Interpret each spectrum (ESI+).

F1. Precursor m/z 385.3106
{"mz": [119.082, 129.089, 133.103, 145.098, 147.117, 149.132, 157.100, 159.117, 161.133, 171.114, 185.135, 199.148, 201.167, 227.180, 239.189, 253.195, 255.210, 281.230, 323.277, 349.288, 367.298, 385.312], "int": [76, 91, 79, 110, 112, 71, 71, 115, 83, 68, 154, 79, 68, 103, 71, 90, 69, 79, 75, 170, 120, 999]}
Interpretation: Best ion formula, uncertain: C26H41O2+. RT = 268 s

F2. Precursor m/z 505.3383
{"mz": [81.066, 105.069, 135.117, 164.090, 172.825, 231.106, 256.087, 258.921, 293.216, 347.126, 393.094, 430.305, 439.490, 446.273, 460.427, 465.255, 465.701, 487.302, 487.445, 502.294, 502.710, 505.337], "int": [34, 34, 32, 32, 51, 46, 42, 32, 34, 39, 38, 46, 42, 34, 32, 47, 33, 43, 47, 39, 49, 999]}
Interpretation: Best ion formula, uncertain: C24H50NaO9+. Another ion of the same compound would help confirm this. RT = 257 s

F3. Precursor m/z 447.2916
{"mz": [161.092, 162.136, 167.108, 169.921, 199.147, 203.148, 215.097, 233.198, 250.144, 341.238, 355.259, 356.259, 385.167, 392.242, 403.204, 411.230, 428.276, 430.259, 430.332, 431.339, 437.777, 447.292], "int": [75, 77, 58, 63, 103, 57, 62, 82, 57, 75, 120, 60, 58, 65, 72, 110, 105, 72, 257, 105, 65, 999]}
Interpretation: Best ion formula, uncertain: C21H44NaO8+. Another ion of the same compound would help confirm this. RT = 236 s

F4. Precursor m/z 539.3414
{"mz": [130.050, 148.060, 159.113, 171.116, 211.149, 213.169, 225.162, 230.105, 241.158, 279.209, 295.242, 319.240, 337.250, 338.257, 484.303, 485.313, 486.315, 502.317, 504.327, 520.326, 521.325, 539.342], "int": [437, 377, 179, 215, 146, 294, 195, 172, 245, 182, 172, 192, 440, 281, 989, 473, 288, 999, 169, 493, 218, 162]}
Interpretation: Low-mass fragments fit 130.050 C5H8NO3+. RT = 246 s

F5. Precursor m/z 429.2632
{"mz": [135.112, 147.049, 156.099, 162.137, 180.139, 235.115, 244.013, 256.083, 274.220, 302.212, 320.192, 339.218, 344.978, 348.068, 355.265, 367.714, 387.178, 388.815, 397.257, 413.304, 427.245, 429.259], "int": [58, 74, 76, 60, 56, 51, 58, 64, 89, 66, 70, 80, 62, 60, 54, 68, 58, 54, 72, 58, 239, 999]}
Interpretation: Best ion formula, uncertain: C24H38NaO5+. A better scan would help confirm this. RT = 254 s

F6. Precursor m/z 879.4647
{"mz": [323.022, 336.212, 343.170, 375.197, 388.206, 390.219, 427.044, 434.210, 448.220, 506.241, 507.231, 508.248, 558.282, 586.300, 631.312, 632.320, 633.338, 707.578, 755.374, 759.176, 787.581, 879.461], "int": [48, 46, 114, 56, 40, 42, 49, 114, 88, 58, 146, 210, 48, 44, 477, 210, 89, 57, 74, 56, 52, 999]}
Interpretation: Best ion formula, uncertain: C42H71O19+. A better scan would help confirm this. RT = 250 s.
Peak assignments: 879.461 C42H71O19+ precursor; 755.374 C34H59O18+ loss of C8H12O; 633.338 C27H53O16+; 631.312 C27H51O16+; 507.231 C19H39O15+; 375.197 C25H27O3+; 343.170 C24H23O2+

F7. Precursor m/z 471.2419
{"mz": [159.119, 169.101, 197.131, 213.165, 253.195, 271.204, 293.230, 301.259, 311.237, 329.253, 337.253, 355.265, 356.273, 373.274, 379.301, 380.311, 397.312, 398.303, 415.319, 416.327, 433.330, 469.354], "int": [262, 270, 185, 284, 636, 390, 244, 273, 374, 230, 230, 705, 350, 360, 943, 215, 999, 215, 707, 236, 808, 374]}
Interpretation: Best ion formula, uncertain: C24H39O7S+. RT = 240 s

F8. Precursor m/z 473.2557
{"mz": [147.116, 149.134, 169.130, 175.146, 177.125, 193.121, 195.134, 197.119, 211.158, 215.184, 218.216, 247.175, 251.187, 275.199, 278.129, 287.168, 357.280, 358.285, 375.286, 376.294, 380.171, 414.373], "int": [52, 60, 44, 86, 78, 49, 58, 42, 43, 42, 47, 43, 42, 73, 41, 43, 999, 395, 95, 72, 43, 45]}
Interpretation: Ion C24H41O7S+, likely [M+H]+ of C24H40O7S; structure open. A better scan would help confirm this. RT = 262 s.
Peak assignments: 357.280 C21H41O2S+ loss of C3O5; 287.168 C15H27O3S+ loss of C9H14O4; 275.199 C18H27O2+ loss of C6H14O5S; 251.187 C12H27O5+; 247.175 C13H27O2S+; 215.184 C13H27S+; 193.121 C12H17O2+

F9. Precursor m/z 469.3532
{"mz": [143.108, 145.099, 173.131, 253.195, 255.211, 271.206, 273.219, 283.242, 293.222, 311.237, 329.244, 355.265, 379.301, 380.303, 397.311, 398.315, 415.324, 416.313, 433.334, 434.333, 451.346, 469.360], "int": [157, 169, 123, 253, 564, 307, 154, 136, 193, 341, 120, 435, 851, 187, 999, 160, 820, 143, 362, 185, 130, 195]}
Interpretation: Ion C27H49O6+, likely [M+H]+ of C27H48O6; structure open. Class: Steroids and steroid derivatives. RT = 240 s.
Peak assignments: 433.334 C27H45O4+ loss of 2 H2O; 415.324 C27H43O3+ loss of 3 H2O; 397.311 C27H41O2+ loss of H8O4; 379.301 C27H39O+ loss of H10O5; 355.265 C24H35O2+ loss of C3H14O4; 255.211 C19H27+; 253.195 C19H25+; 143.108 C8H15O2+

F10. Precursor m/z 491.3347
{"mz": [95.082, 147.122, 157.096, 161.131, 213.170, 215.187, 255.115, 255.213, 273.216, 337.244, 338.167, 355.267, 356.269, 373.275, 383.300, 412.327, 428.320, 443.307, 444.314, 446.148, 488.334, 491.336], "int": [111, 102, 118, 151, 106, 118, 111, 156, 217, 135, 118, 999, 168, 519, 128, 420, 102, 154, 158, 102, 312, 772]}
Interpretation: Best ion formula, uncertain: C27H48NaO6+. Another ion of the same compound would help confirm this. RT = 240 s

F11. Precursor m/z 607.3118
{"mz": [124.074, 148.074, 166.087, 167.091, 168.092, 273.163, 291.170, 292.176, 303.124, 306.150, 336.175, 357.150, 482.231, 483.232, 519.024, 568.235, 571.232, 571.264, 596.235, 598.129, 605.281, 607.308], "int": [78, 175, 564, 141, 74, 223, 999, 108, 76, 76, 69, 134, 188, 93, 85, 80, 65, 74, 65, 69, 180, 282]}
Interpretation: Best ion formula, uncertain: C33H43N4O7+. A better scan would help confirm this. RT = 247 s.
Peak assignments: 607.308 C33H43N4O7+ precursor; 357.150 C24H21O3+; 306.150 C20H20NO2+; 292.176 C13H26NO6+; 291.170 C16H23N2O3+; 273.163 C21H21+; 166.087 C9H12NO2+

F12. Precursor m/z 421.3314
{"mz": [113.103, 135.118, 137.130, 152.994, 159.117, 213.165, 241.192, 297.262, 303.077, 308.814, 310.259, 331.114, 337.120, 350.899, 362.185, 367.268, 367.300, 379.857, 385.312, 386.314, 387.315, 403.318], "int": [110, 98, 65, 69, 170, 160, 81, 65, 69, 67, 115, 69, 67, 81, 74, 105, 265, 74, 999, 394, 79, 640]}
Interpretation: Tentatively Obeticholic acid, CCC1C(O)C2C3CCC(C(C)CCC(=O)O)C3(C)CCC2C2(C)CCC(O)CC12 or a related isomer (C26H44O4, [M+H]+). Class: Steroids and steroid derivatives. RT = 269 s.
Peak assignments: 403.318 C26H43O3+ loss of H2O; 385.312 C26H41O2+ loss of 2 H2O; 367.300 C26H39O+ loss of 3 H2O; 213.165 C16H21+; 159.117 C12H15+; 135.118 C10H15+
Possible structures for C26H44O4 [M+H]+ (probability): Obeticholic acid, CCC1C(O)C2C3CCC(C(C)CCC(=O)O)C3(C)CCC2C2(C)CCC(O)CC12 12%; COC(=O)CCC(C)C1CCC2C3C(CCC12C)C1(C)CCC(O)CC1CC3(C)O 11%; CCC1(O)CC2CC(O)CCC2(C)C2CCC3(C)C(C(C)CCC(=O)O)CCC3C21 8%; something else 69%

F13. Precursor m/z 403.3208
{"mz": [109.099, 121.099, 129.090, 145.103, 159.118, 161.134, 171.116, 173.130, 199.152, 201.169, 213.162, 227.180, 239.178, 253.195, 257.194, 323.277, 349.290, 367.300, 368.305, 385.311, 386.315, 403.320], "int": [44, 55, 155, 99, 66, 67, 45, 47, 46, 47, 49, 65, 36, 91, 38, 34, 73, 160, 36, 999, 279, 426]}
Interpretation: Tentatively CC(CCC(O)CCO)C1CCC2C3C(O)CC4CC(O)CCC4(C)C3CC(O)C12C or a related isomer (C26H46O5, [M+H-2H2O]+). Class: Steroids and steroid derivatives. RT = 267 s.
Peak assignments: 403.320 C26H43O3+ precursor; 385.311 C26H41O2+ loss of H2O; 367.300 C26H39O+ loss of 2 H2O; 349.290 C26H37+ loss of 3 H2O; 227.180 C17H23+ loss of C9H20O3; 171.116 C13H15+; 161.134 C12H17+; 159.118 C12H15+; 129.090 C7H13O2+

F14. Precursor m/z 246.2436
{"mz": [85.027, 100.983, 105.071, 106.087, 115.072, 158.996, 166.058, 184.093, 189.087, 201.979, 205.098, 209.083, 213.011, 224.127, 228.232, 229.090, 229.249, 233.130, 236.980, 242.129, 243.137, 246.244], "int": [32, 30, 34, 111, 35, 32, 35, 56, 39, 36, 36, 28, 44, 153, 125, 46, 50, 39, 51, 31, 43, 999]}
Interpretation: Best ion formula, uncertain: C14H32NO2+. RT = 236 s

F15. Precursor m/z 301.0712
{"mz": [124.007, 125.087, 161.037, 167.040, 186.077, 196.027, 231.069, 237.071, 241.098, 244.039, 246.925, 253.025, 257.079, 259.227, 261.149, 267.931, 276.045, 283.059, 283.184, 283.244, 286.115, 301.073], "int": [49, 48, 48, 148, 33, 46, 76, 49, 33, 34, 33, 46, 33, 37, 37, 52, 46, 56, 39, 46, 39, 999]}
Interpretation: Best ion formula, uncertain: C16H13O6+. A better scan would help confirm this. RT = 246 s

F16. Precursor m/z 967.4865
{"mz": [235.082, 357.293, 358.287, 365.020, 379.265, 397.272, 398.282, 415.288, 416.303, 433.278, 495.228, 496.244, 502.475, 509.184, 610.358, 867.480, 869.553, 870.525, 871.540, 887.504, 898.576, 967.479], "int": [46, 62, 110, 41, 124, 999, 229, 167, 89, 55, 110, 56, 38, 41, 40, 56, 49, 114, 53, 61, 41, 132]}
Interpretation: Composition C48H80NaO14S2+; not identified further. A better scan would help confirm this. RT = 265 s.
Peak assignments: 967.479 C48H80NaO14S2+ precursor; 871.540 C48H80NaO10S+ loss of O4S
Possible structures for C24H40O7S [2M+Na]+ (probability): CC(CCC(=O)O)C1CCC2C3CCC4CC(OS(=O)(=O)O)CCC4(C)C3CC(O)C12C 16%; Ursodeoxycholic acid 3-sulfate, CC(CCC(=O)O)C1CCC2C3C(O)CC4CC(OS(=O)(=O)O)CCC4(C)C3CCC12C 4%; something else 80%

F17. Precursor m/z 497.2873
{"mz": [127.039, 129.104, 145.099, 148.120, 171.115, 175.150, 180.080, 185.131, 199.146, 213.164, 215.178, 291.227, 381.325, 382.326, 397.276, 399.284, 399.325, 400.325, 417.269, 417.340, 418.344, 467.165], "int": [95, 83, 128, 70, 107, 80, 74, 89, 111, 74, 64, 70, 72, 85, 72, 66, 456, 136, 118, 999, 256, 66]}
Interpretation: Low-mass fragments fit 129.104 C6H13N2O+. RT = 254 s

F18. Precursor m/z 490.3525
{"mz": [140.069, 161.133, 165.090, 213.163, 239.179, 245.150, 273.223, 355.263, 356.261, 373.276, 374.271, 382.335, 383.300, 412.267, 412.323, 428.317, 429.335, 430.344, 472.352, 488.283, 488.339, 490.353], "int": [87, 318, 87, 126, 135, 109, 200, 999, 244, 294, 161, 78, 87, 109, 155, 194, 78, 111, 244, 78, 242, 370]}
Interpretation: Best ion formula, uncertain: C29H48NO5+. RT = 241 s.
Peak assignments: 490.353 C29H48NO5+ precursor; 429.335 C28H45O3+ loss of CH3NO2; 428.317 C27H42NO3+ loss of C2H6O2; 412.323 C27H42NO2+ loss of C2H6O3; 374.271 C23H36NO3+ loss of C6H12O2; 356.261 C23H34NO2+ loss of C6H14O3; 355.263 C24H35O2+ loss of C5H13NO3; 273.223 C19H29O+; 239.179 C18H23+; 213.163 C16H21+; 165.090 C10H13O2+; 161.133 C12H17+

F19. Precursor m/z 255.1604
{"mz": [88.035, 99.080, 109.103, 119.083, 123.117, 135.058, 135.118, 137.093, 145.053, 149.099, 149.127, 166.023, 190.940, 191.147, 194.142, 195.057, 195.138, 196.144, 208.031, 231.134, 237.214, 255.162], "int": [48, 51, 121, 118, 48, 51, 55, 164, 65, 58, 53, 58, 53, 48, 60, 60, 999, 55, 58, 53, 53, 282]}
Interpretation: Composition C14H23O4+; not identified further. A better scan would help confirm this. RT = 259 s.
Peak assignments: 255.162 C14H23O4+ precursor; 195.138 C12H19O2+ loss of C2H4O2; 123.117 C9H15+ loss of C5H8O4; 99.080 C6H11O+ loss of C8H12O3

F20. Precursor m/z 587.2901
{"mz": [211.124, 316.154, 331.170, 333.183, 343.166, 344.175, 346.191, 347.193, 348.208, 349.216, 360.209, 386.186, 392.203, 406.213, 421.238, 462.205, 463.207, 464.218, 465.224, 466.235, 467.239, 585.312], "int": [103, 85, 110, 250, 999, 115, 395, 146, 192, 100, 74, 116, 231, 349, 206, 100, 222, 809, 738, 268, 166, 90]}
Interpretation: Ion C33H39N4O6+, likely [M+H]+ of C33H38N4O6; structure open. Class: Tetrapyrroles and derivatives. RT = 250 s.
Peak assignments: 465.224 C28H33O6+ loss of C5H6N4; 464.218 C26H30N3O5+ loss of C7H9NO; 406.213 C24H28N3O3+ loss of C9H11NO3; 392.203 C28H26NO+ loss of C5H13N3O5; 386.186 C24H24N3O2+; 360.209 C23H26N3O+; 349.216 C24H29O2+; 348.208 C22H26N3O+; 346.191 C22H24N3O+; 344.175 C22H22N3O+; 343.166 C19H23N2O4+; 331.170 C23H23O2+; 316.154 C18H22NO4+; 211.124 C14H15N2+
Possible structures for C33H38N4O6 [M+H]+ (probability): C=CC1=C(C)C(Cc2[nH]c(C=c3[nH]c(=CC4=NC(=O)C(C)C4=CC)c(C)c3CCC(=O)O)c(CCC(=O)O)c2C)NC1=O 45%; something else 55%

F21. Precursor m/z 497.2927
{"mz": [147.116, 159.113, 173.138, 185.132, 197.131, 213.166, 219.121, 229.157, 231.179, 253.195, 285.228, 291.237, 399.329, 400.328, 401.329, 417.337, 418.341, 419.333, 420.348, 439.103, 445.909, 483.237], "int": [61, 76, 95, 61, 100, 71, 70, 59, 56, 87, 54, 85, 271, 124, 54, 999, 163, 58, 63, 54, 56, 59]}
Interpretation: Best ion formula, uncertain: C27H45O6S+. Class: Steroids and steroid derivatives. RT = 252 s.
Peak assignments: 417.337 C27H45O3+ loss of SO3; 399.329 C27H43O2+ loss of H2O4S; 291.237 C16H35O2S+; 253.195 C19H25+; 231.179 C13H27OS+; 229.157 C16H21O+; 219.121 C14H19S+; 213.166 C13H25S+; 185.132 C14H17+; 147.116 C11H15+
Possible structures for C27H48O8S [M+H-2H2O]+ (probability): 5b-Cyprinol sulfate, CC(CCCC(CO)COS(=O)(=O)O)C1CCC2C3C(O)CC4CC(O)CCC4(C)C3CC(O)C12C 30%; something else 70%

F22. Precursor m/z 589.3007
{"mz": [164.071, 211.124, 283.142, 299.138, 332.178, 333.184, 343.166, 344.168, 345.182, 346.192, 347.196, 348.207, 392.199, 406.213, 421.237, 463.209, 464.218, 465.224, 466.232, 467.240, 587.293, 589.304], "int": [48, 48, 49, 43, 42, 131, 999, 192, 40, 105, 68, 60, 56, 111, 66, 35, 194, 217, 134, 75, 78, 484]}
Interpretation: [M+H]+ of C33H40N4O6; best candidate, uncertain: C=CC1=C(C)C(CC2=NC(=Cc3[nH]c(CC4NC(=O)C(C)=C4CC)c(C)c3CCC(=O)O)C(CCC(=O)O)=C2C)NC1=O. Class: Tetrapyrroles and derivatives. RT = 243 s.
Peak assignments: 589.304 C33H41N4O6+ precursor; 467.240 C28H35O6+ loss of C5H6N4; 466.232 C26H32N3O5+ loss of C7H9NO; 465.224 C28H33O6+ loss of C5H8N4; 464.218 C26H30N3O5+ loss of C7H11NO; 406.213 C24H28N3O3+ loss of C9H13NO3; 348.207 C22H26N3O+; 347.196 C19H27N2O4+; 346.192 C22H24N3O+; 343.166 C19H23N2O4+; 333.184 C23H25O2+; 332.178 C21H22N3O+; 299.138 C17H19N2O3+; 211.124 C14H15N2+; 164.071 C9H10NO2+
Possible structures for C33H40N4O6 [M+H]+ (probability): C=CC1=C(C)C(CC2=NC(=Cc3[nH]c(CC4NC(=O)C(C)=C4CC)c(C)c3CCC(=O)O)C(CCC(=O)O)=C2C)NC1=O 54%; something else 46%

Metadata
Organism or sample type: Homo sapiens
MS platform: impact
Extract: ethanol-water (9:1)
Clinical group: healthy
Time: day 18
Method: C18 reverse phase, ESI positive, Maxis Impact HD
Material: feces
Title: Malawi Legume Study
MassIVE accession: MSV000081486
